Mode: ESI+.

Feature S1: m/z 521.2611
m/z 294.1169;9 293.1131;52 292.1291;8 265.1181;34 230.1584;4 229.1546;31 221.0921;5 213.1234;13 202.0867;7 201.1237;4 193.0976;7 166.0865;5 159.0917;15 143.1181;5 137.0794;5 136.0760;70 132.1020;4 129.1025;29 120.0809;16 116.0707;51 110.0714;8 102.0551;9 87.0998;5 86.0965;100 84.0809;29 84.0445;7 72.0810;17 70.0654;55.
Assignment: Ion C25H37N4O8+, likely [M+H]+ of C25H36N4O8; structure open. (p = 0.70). It comes off at 2.7 min.
Peak assignments: 70.0654 C4H8N+ | 72.0810 C4H10N+ | 84.0445 C4H6NO+ | 84.0809 C5H10N+ | 86.0965 C5H12N+ | 102.0551 C4H8NO2+ | 110.0714 C5H8N3+ | 116.0707 C5H10NO2+ | 120.0809 C8H10N+ | 129.1025 C6H13N2O+ | 132.1020 C6H14NO2+ | 136.0760 C8H10NO+ | 143.1181 C7H15N2O+ | 159.0917 C10H11N2+ | 166.0865 C9H12NO2+ | 193.0976 C10H13N2O2+ | 202.0867 C12H12NO2+ | 213.1234 C10H17N2O3+ | 221.0921 C11H13N2O3+ | 229.1546 C11H21N2O3+ | 265.1181 C13H17N2O4+ | 292.1291 C14H18N3O4+ | 293.1131 C14H17N2O5+

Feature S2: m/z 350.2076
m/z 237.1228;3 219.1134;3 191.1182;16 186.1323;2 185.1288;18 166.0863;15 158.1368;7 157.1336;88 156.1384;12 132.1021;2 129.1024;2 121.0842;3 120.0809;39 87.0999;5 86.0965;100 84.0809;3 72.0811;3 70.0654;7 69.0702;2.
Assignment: Ion C18H28N3O4+, likely [M+H]+ of C18H27N3O4; structure open. (p = 0.99). It comes off at 2.7 min.
Structure candidates for C18H27N3O4 [M+H]+, most likely first: Ala-Ile-Phe, CCC(C)C(NC(=O)C(C)N)C(=O)NC(Cc1ccccc1)C(=O)O (0.08) | Leu-Ala-Phe, CC(C)CC(N)C(=O)NC(C)C(=O)NC(Cc1ccccc1)C(=O)O (0.05) | none of these (0.87)
Peak assignments: 70.0654 C4H8N+ | 86.0965 C5H12N+ | 120.0809 C8H10N+ | 156.1384 C9H18NO+ | 157.1336 C8H17N2O+ | 166.0863 C9H12NO2+ | 185.1288 C9H17N2O2+ | 191.1182 C11H15N2O+

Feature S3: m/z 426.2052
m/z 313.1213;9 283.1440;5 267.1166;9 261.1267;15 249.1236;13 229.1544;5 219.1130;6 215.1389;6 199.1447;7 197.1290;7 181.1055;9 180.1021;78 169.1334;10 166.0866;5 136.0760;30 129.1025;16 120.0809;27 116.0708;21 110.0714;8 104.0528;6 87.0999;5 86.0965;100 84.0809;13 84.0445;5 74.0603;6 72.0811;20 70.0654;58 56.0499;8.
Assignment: Ion C20H32N3O5S+, likely [M+H]+ of C20H31N3O5S; structure open. (p = 0.81). It comes off at 2.7 min.
Peak assignments: 56.0499 C3H6N+ | 70.0654 C4H8N+ | 72.0811 C4H10N+ | 74.0603 C3H8NO+ | 84.0445 C4H6NO+ | 84.0809 C5H10N+ | 86.0965 C5H12N+ | 104.0528 C4H10NS+ | 110.0714 C5H8N3+ | 116.0708 C5H10NO2+ | 120.0809 C8H10N+ | 129.1025 C6H13N2O+ | 136.0760 C8H10NO+ | 166.0866 C9H12NO2+ | 169.1334 C9H17N2O+ | 180.1021 C10H14NO2+ | 197.1290 C10H17N2O2+ | 199.1447 C10H19N2O2+ | 215.1389 C10H19N2O3+ | 219.1130 C12H15N2O2+ | 229.1544 C11H21N2O3+ | 249.1236 C13H17N2O3+ | 267.1166 C13H19N2O2S+ | 283.1440 C17H19N2O2+ | 313.1213 C14H21N2O4S+

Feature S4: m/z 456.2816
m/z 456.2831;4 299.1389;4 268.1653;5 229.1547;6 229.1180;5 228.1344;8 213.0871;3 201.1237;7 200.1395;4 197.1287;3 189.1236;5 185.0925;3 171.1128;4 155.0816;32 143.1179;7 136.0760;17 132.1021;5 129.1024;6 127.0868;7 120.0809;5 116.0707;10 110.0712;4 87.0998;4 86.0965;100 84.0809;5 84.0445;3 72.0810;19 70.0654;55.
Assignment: Ion C21H38N5O6+, likely [M+H]+ of C21H37N5O6; structure open. (p = 0.81). It comes off at 2.7 min.
Peak assignments: 70.0654 C4H8N+ | 72.0810 C4H10N+ | 84.0809 C5H10N+ | 86.0965 C5H12N+ | 110.0712 C5H8N3+ | 116.0707 C5H10NO2+ | 120.0809 C8H10N+ | 127.0868 C6H11N2O+ | 129.1024 C6H13N2O+ | 132.1021 C6H14NO2+ | 136.0760 C8H10NO+ | 143.1179 C7H15N2O+ | 155.0816 C7H11N2O2+ | 189.1236 C8H17N2O3+ | 200.1395 C9H18N3O2+ | 201.1237 C9H17N2O3+ | 228.1344 C10H18N3O3+ | 229.1180 C10H17N2O4+ | 229.1547 C11H21N2O3+ | 268.1653 C13H22N3O3+ | 456.2831 C21H38N5O6+ precursor

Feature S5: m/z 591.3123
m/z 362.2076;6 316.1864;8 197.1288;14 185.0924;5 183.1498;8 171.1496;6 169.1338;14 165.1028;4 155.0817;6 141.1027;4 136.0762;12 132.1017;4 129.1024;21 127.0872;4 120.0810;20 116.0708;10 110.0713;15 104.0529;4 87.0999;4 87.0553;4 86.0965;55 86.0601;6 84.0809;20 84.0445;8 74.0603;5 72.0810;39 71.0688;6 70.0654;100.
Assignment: Low-mass fragments fit 171.1496 C9H19N2O+, 169.1338 C9H17N2O+, 155.0817 C7H11N2O2+, 136.0762 C8H10NO+, 129.1024 C6H13N2O+, 120.0810 C8H10N+, 116.0708 C5H10NO2+, 110.0713 C5H8N3+, 86.0965 C5H12N+, 86.0601 C4H8NO+, 84.0809 C5H10N+, 84.0445 C4H6NO+, 74.0603 C3H8NO+, 72.0810 C4H10N+, 70.0654 C4H8N+. It comes off at 2.7 min.

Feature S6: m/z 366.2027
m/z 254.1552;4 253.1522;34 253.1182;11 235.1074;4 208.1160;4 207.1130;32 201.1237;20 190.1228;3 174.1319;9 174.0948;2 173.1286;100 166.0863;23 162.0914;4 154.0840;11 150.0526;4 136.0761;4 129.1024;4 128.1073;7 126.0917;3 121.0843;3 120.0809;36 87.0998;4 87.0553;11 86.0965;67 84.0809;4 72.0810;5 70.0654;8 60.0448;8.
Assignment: [M+H]+ of C18H27N3O5; a weak lead is Ser-Leu-Phe, CC(C)CC(NC(=O)C(N)CO)C(=O)NC(Cc1ccccc1)C(=O)O or something close to it. (p = 0.52). It comes off at 2.7 min.
Structure candidates for C18H27N3O5 [M+H]+, most likely first: Ser-Leu-Phe, CC(C)CC(NC(=O)C(N)CO)C(=O)NC(Cc1ccccc1)C(=O)O (0.26) | Ser-Ile-Phe, CCC(C)C(NC(=O)C(N)CO)C(=O)NC(Cc1ccccc1)C(=O)O (0.07) | none of these (0.67)
Peak assignments: 60.0448 C2H6NO+ | 70.0654 C4H8N+ | 72.0810 C4H10N+ | 84.0809 C5H10N+ | 86.0965 C5H12N+ | 87.0553 C3H7N2O+ | 120.0809 C8H10N+ | 128.1073 C7H14NO+ | 166.0863 C9H12NO2+ | 173.1286 C8H17N2O2+ | 201.1237 C9H17N2O3+ | 207.1130 C11H15N2O2+ | 235.1074 C12H15N2O3+ | 253.1182 C12H17N2O4+

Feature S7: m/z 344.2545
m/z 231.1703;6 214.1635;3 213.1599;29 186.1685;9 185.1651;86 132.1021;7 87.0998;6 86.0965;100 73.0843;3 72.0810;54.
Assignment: [M+H]+ of C17H33N3O4; a weak lead is Val-Leu-Ile, CCC(C)C(NC(=O)C(CC(C)C)NC(=O)C(N)C(C)C)C(=O)O or something close to it. (p = 0.52). It comes off at 2.7 min.
Structure candidates for C17H33N3O4 [M+H]+, most likely first: Val-Ile-Ile, CCC(C)C(NC(=O)C(NC(=O)C(N)C(C)C)C(C)CC)C(=O)O (0.06) | Val-Ile-Leu, CCC(C)C(NC(=O)C(N)C(C)C)C(=O)NC(CC(C)C)C(=O)O (0.04) | Val-Leu-Ile, CCC(C)C(NC(=O)C(CC(C)C)NC(=O)C(N)C(C)C)C(=O)O (0.03) | none of these (0.87)
Peak assignments: 72.0810 C4H10N+ | 86.0965 C5H12N+ | 132.1021 C6H14NO2+ | 185.1651 C10H21N2O+ | 213.1599 C11H21N2O2+ | 231.1703 C11H23N2O3+

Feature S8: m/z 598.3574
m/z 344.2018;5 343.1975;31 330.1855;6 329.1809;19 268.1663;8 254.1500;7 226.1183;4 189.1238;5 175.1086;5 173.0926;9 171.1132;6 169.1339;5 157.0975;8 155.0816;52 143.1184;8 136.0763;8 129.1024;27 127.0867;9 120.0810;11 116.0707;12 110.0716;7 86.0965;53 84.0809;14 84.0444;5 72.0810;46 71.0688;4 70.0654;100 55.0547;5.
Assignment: Tentative formulas, best first: C30H49N5NaO6+ (score 0.12, explains 97%). Low-mass fragments fit 173.0926 C7H13N2O3+, 171.1132 C8H15N2O2+, 157.0975 C7H13N2O2+, 155.0816 C7H11N2O2+, 143.1184 C7H15N2O+, 136.0763 C8H10NO+, 129.1024 C6H13N2O+, 127.0867 C6H11N2O+, 120.0810 C8H10N+, 116.0707 C5H10NO2+, 110.0716 C5H8N3+, 86.0965 C5H12N+, 84.0809 C5H10N+, 84.0444 C4H6NO+, 72.0810 C4H10N+, 70.0654 C4H8N+. It comes off at 2.7 min.

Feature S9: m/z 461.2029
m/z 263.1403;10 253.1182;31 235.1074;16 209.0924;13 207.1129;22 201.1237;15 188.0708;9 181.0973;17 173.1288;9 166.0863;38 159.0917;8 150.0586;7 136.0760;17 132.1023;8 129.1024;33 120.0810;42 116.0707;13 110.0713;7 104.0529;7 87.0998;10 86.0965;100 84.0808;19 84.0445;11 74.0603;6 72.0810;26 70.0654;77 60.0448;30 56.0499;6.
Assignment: Ion C22H29N4O7+, likely [M+H]+ of C22H28N4O7; structure open. (p = 0.77). It comes off at 2.7 min.
Peak assignments: 56.0499 C3H6N+ | 60.0448 C2H6NO+ | 70.0654 C4H8N+ | 72.0810 C4H10N+ | 74.0603 C3H8NO+ | 84.0445 C4H6NO+ | 84.0808 C5H10N+ | 86.0965 C5H12N+ | 110.0713 C5H8N3+ | 116.0707 C5H10NO2+ | 120.0810 C8H10N+ | 129.1024 C6H13N2O+ | 132.1023 C6H14NO2+ | 136.0760 C8H10NO+ | 159.0917 C10H11N2+ | 166.0863 C9H12NO2+ | 173.1288 C8H17N2O2+ | 181.0973 C9H13N2O2+ | 188.0708 C11H10NO2+ | 201.1237 C9H17N2O3+ | 207.1129 C11H15N2O2+ | 209.0924 C10H13N2O3+ | 235.1074 C12H15N2O3+ | 253.1182 C12H17N2O4+

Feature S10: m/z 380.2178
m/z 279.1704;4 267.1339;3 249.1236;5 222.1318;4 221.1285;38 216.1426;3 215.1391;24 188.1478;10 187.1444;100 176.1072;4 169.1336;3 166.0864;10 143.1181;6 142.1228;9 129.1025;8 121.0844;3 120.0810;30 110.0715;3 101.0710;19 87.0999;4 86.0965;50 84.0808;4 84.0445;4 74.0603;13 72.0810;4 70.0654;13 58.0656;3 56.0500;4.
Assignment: Ion C19H30N3O5+, likely [M+H]+ of C19H29N3O5; structure open. (p = 0.98). It comes off at 2.8 min.
Structure candidates for C19H29N3O5 [M+H]+, most likely first: Thr-Phe-Ile, CCC(C)C(NC(=O)C(Cc1ccccc1)NC(=O)C(N)C(C)O)C(=O)O (0.16) | Thr-Phe-Leu, CC(C)CC(NC(=O)C(Cc1ccccc1)NC(=O)C(N)C(C)O)C(=O)O (0.05) | none of these (0.79)
Peak assignments: 70.0654 C4H8N+ | 72.0810 C4H10N+ | 74.0603 C3H8NO+ | 84.0808 C5H10N+ | 86.0965 C5H12N+ | 101.0710 C4H9N2O+ | 120.0810 C8H10N+ | 129.1025 C6H13N2O+ | 142.1228 C8H16NO+ | 143.1181 C7H15N2O+ | 166.0864 C9H12NO2+ | 176.1072 C11H14NO+ | 187.1444 C9H19N2O2+ | 215.1391 C10H19N2O3+ | 221.1285 C12H17N2O2+ | 249.1236 C13H17N2O3+

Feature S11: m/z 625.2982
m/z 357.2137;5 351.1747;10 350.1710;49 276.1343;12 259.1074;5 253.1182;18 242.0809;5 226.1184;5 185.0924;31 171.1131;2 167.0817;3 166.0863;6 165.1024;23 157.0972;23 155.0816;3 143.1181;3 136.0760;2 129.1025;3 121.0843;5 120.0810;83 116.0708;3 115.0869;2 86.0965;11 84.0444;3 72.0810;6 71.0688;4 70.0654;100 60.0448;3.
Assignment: [M+H]+ of C31H40N6O8; a weak lead is NC(=O)CCC(NC(=O)C(N)Cc1ccccc1)C(=O)N1CCCC1C(=O)NC(CO)C(=O)NC(Cc1ccccc1)C(=O)O or something close to it. (p = 0.61). It comes off at 2.8 min.
Structure candidates for C31H40N6O8 [M+H]+, most likely first: NC(=O)CCC(NC(=O)C(N)Cc1ccccc1)C(=O)N1CCCC1C(=O)NC(CO)C(=O)NC(Cc1ccccc1)C(=O)O (0.61) | none of these (0.39)
Peak assignments: 70.0654 C4H8N+ | 72.0810 C4H10N+ | 86.0965 C5H12N+ | 120.0810 C8H10N+ | 157.0972 C7H13N2O2+ | 165.1024 C9H13N2O+ | 166.0863 C9H12NO2+ | 185.0924 C8H13N2O3+ | 226.1184 C10H16N3O3+ | 242.0809 C14H12NO3+ | 253.1182 C12H17N2O4+ | 259.1074 C14H15N2O3+ | 276.1343 C14H18N3O3+ | 350.1710 C17H24N3O5+ | 357.2137 C16H29N4O5+

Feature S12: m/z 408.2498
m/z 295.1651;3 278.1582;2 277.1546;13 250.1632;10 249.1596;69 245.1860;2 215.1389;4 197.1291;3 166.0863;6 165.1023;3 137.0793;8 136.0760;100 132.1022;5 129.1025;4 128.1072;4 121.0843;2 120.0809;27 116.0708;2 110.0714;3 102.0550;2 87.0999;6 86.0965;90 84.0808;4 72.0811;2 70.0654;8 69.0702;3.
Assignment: [M+H]+ of C21H33N3O5; a weak lead is Tyr-Leu-Ile, CCC(C)C(NC(=O)C(CC(C)C)NC(=O)C(N)Cc1ccc(O)cc1)C(=O)O or something close to it. (p = 0.52). It comes off at 2.8 min.
Peak assignments: 70.0654 C4H8N+ | 86.0965 C5H12N+ | 120.0809 C8H10N+ | 132.1022 C6H14NO2+ | 136.0760 C8H10NO+ | 166.0863 C9H12NO2+ | 215.1389 C10H19N2O3+ | 249.1596 C14H21N2O2+ | 277.1546 C15H21N2O3+

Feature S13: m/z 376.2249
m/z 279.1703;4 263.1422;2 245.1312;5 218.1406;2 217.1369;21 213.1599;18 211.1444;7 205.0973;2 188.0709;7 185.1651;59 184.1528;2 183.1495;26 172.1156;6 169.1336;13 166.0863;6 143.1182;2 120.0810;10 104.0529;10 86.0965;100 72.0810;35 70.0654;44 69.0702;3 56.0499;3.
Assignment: Ion C20H30N3O4+, likely [M+H]+ of C20H29N3O4; structure open. (p = 0.72). It comes off at 2.8 min.
Peak assignments: 70.0654 C4H8N+ | 72.0810 C4H10N+ | 86.0965 C5H12N+ | 120.0810 C8H10N+ | 166.0863 C9H12NO2+ | 169.1336 C9H17N2O+ | 183.1495 C10H19N2O+ | 185.1651 C10H21N2O+ | 188.0709 C11H10NO2+ | 211.1444 C11H19N2O2+ | 213.1599 C11H21N2O2+

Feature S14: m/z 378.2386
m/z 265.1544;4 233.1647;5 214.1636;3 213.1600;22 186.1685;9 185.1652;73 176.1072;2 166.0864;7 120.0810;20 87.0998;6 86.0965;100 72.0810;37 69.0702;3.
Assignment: [M+H]+ of C20H31N3O4; a weak lead is Val-Ile-Phe, CCC(C)C(NC(=O)C(N)C(C)C)C(=O)NC(Cc1ccccc1)C(=O)O or something close to it. (p = 0.52). It comes off at 2.8 min.
Structure candidates for C20H31N3O4 [M+H]+, most likely first: Val-Leu-Phe, CC(C)CC(NC(=O)C(N)C(C)C)C(=O)NC(Cc1ccccc1)C(=O)O (0.19) | Val-Ile-Phe, CCC(C)C(NC(=O)C(N)C(C)C)C(=O)NC(Cc1ccccc1)C(=O)O (0.08) | none of these (0.73)
Peak assignments: 72.0810 C4H10N+ | 86.0965 C5H12N+ | 120.0810 C8H10N+ | 166.0864 C9H12NO2+ | 185.1652 C10H21N2O+ | 213.1600 C11H21N2O2+ | 233.1647 C14H21N2O+

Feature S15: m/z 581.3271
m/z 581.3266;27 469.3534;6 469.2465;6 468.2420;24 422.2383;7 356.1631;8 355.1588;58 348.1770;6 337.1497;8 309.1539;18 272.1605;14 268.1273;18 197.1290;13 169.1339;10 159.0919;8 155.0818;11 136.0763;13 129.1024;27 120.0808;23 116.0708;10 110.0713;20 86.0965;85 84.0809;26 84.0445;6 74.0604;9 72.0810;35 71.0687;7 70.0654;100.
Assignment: Ion C25H46N6NaO8+, likely [M+Na]+ of C25H46N6O8; structure open. Another ion of the same compound would help confirm this. (p = 0.84). It comes off at 2.8 min.
Peak assignments: 70.0654 C4H8N+ | 72.0810 C4H10N+ | 74.0604 C3H8NO+ | 84.0445 C4H6NO+ | 84.0809 C5H10N+ | 86.0965 C5H12N+ | 110.0713 C5H8N3+ | 116.0708 C5H10NO2+ | 120.0808 C8H10N+ | 129.1024 C6H13N2O+ | 136.0763 C8H10NO+ | 155.0818 C7H11N2O2+ | 159.0919 C10H11N2+ | 169.1339 C9H17N2O+ | 197.1290 C10H17N2O2+ | 268.1273 C10H19N3NaO4+ | 272.1605 C12H22N3O4+ | 348.1770 C14H26N3O7+ | 422.2383 C18H33N5NaO5+ | 468.2420 C19H35N5NaO7+ | 581.3266 C25H46N6NaO8+ precursor

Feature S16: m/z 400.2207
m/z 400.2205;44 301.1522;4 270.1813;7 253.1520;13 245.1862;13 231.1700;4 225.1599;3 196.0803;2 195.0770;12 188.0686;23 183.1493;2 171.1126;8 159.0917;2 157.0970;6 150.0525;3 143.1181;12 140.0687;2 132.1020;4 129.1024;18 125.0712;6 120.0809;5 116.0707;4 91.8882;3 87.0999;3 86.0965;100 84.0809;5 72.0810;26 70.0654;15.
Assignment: Ion C20H31N3NaO4+, likely [M+Na]+ of C20H31N3O4; structure open. This scan alone may not settle the call. (p = 0.84). It comes off at 2.8 min.
Peak assignments: 70.0654 C4H8N+ | 72.0810 C4H10N+ | 84.0809 C5H10N+ | 86.0965 C5H12N+ | 120.0809 C8H10N+ | 125.0712 C6H9N2O+ | 129.1024 C6H13N2O+ | 132.1020 C6H14NO2+ | 143.1181 C7H15N2O+ | 157.0970 C7H13N2O2+ | 171.1126 C8H15N2O2+ | 188.0686 C9H11NNaO2+ | 195.0770 C9H11N2O3+ | 245.1862 C12H25N2O3+ | 253.1520 C11H22N2NaO3+ | 270.1813 C13H24N3O3+ | 301.1522 C15H22N2NaO3+ | 400.2205 C20H31N3NaO4+ precursor

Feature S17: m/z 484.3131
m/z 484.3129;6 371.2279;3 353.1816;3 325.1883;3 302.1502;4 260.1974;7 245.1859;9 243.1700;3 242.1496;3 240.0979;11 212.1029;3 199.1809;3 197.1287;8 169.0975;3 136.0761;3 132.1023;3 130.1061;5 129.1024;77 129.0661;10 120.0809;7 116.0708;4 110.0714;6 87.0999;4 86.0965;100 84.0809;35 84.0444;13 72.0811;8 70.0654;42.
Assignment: Ion C23H42N5O6+, likely [M+H]+ of C23H41N5O6; structure open. (p = 0.85). It comes off at 2.8 min.
Peak assignments: 70.0654 C4H8N+ | 72.0811 C4H10N+ | 84.0444 C4H6NO+ | 84.0809 C5H10N+ | 86.0965 C5H12N+ | 110.0714 C5H8N3+ | 120.0809 C8H10N+ | 129.0661 C5H9N2O2+ | 129.1024 C6H13N2O+ | 197.1287 C10H17N2O2+ | 240.0979 C10H14N3O4+ | 245.1859 C12H25N2O3+ | 260.1974 C12H26N3O3+ | 484.3129 C23H42N5O6+ precursor

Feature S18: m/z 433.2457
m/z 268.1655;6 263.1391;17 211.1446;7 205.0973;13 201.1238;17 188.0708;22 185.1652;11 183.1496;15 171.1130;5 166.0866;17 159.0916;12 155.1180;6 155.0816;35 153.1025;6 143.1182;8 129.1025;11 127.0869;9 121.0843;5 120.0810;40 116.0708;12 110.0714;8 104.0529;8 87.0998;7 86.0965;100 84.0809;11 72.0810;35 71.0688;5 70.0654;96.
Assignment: Ion formula probably C22H33N4O5+. (p = 0.56). It comes off at 2.8 min.
Peak assignments: 70.0654 C4H8N+ | 72.0810 C4H10N+ | 84.0809 C5H10N+ | 86.0965 C5H12N+ | 110.0714 C5H8N3+ | 116.0708 C5H10NO2+ | 120.0810 C8H10N+ | 127.0869 C6H11N2O+ | 129.1025 C6H13N2O+ | 143.1182 C7H15N2O+ | 153.1025 C8H13N2O+ | 155.0816 C7H11N2O2+ | 155.1180 C8H15N2O+ | 159.0916 C10H11N2+ | 166.0866 C9H12NO2+ | 171.1130 C8H15N2O2+ | 183.1496 C10H19N2O+ | 185.1652 C10H21N2O+ | 188.0708 C11H10NO2+ | 201.1238 C9H17N2O3+ | 205.0973 C11H13N2O2+ | 211.1446 C11H19N2O2+ | 263.1391 C14H19N2O3+ | 268.1655 C13H22N3O3+

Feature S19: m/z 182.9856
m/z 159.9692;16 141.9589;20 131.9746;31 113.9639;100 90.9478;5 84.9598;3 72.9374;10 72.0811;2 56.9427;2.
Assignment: Likely inorganic or metal-containing ion. (p = 0.80). It comes off at 2.9 min.

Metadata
The study covers: Bacteroides vulgatus ATCC 8482, Bacteroides uniformis, Bacteroides salanitronis DSM 18170, Bacteroides massiliensis
Acquired on: Q Exactive
Preparation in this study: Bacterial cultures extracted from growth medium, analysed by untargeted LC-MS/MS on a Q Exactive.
Strain: G000012845 | Parabacteroides distasonis CL03T12C09
Time: 72 h
Material: bacterial culture
Treatment: no bile acids (control)
Project: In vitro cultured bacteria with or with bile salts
